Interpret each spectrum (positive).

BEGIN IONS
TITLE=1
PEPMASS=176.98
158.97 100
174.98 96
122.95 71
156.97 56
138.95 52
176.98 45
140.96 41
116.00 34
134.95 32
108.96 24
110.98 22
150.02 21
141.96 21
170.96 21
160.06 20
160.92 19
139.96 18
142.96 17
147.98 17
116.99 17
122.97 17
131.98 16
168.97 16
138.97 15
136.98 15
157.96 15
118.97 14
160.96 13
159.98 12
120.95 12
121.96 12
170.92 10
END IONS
Likely inorganic or metal-containing ion. Elutes at 2.3 min.

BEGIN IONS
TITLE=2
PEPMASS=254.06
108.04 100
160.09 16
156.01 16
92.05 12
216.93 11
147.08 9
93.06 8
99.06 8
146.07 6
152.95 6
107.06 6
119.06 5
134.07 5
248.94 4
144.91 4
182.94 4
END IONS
Tentative composition C10H12N3O3S+. Elutes at 3.4 min.

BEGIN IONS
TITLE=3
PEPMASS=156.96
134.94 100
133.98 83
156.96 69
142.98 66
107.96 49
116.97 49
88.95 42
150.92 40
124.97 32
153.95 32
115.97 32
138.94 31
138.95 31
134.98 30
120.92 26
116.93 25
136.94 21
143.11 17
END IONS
Likely inorganic or metal-containing ion. Elutes at 4.7 min.

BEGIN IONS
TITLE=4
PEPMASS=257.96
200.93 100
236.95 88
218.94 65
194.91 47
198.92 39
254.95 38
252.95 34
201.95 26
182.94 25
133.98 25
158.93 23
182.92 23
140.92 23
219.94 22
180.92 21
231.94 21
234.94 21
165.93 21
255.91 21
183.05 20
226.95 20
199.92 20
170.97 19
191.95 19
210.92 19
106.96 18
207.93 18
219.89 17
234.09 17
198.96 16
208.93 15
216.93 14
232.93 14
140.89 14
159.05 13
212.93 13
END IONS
Likely inorganic or metal-containing ion. Elutes at 4.9 min.

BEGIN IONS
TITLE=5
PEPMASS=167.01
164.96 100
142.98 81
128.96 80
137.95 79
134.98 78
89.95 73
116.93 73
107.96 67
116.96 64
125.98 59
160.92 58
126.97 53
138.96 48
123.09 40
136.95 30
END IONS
Likely inorganic or metal-containing ion. Elutes at 4.2 min.

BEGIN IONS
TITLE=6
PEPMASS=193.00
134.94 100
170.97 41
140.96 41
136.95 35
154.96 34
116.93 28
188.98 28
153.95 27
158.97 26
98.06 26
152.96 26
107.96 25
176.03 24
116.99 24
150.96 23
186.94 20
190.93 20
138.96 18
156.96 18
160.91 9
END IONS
Likely inorganic or metal-containing ion. Elutes at 2.3 min.

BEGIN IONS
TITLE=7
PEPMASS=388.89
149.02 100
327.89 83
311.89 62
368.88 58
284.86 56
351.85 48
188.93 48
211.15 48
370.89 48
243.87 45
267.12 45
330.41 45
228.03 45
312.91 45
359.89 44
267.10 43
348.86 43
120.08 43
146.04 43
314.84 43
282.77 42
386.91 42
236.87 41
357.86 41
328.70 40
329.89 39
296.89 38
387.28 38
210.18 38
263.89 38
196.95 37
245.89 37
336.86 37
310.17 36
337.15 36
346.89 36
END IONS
Likely inorganic or metal-containing ion. Elutes at 4.3 min.

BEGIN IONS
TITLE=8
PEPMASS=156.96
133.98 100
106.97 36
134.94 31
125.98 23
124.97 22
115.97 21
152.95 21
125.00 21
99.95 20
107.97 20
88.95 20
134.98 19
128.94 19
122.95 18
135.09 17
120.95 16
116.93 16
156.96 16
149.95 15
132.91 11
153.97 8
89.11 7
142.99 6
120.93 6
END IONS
Likely inorganic or metal-containing ion. Elutes at 4.2 min.

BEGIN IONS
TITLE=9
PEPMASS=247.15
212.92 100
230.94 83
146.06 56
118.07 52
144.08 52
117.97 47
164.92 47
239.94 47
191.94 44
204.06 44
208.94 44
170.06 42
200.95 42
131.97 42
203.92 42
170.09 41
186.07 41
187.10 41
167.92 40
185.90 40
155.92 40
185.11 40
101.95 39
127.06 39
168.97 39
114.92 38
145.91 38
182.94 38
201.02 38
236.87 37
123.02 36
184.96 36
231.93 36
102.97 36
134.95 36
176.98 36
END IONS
Tentative composition C14H19N2O2+. This ion alone may not settle the call. Elutes at 2.3 min.

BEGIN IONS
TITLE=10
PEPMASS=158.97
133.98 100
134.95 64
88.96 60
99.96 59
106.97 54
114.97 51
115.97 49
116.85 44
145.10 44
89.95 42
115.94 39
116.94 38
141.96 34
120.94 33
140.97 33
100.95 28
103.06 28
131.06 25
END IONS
Likely inorganic or metal-containing ion. Elutes at 5.0 min.

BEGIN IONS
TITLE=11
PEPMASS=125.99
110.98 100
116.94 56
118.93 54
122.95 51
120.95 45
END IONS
Likely inorganic or metal-containing ion. Elutes at 2.1 min.

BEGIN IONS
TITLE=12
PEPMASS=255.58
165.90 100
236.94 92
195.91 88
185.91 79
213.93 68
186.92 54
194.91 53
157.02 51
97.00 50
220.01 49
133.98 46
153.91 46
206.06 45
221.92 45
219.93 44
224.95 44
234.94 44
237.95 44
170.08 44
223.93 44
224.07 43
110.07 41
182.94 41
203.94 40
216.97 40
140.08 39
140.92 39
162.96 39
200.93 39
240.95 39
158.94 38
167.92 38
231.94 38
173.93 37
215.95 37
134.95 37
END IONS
Likely inorganic or metal-containing ion. Elutes at 2.5 min.

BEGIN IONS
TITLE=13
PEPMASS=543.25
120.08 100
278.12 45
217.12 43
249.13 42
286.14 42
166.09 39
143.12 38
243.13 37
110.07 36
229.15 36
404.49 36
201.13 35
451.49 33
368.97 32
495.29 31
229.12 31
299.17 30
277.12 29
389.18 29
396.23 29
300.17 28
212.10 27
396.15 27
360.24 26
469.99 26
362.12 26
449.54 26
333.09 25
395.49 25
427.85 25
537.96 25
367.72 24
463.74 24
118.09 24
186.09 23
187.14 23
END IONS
Tentative composition C27H35N4O8+. This spectrum alone may not be enough to confirm it. Elutes at 3.4 min.

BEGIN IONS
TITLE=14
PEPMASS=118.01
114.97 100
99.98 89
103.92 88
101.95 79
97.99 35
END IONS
Likely inorganic or metal-containing ion. Elutes at 2.5 min.

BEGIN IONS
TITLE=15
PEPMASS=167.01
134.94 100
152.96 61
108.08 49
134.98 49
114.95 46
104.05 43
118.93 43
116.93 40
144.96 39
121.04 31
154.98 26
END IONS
Likely inorganic or metal-containing ion. Elutes at 4.9 min.

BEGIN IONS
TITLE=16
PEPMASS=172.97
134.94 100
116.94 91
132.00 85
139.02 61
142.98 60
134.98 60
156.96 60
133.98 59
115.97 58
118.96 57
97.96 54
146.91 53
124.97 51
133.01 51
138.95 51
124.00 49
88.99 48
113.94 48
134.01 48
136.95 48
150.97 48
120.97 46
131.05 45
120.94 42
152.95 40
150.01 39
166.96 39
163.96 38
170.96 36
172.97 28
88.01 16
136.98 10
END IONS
Likely inorganic or metal-containing ion. Elutes at 4.1 min.

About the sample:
Organism: Homo sapiens
MS platform: maXis
Study design: Longitudinal sputum samples from cystic fibrosis patients were profiled by untargeted LC-MS/MS to see how the sputum metabolome changes through pulmonary exacerbation, treatment and stable periods. The design also examines patient-to-patient variation, including one patient followed over several exacerbations.
This injection: extract: ethyl acetate then methanol; method: Bruker maXis qTOF, positive mode, LC-MS/MS; material: sputum; clinical group: cystic fibrosis
Study: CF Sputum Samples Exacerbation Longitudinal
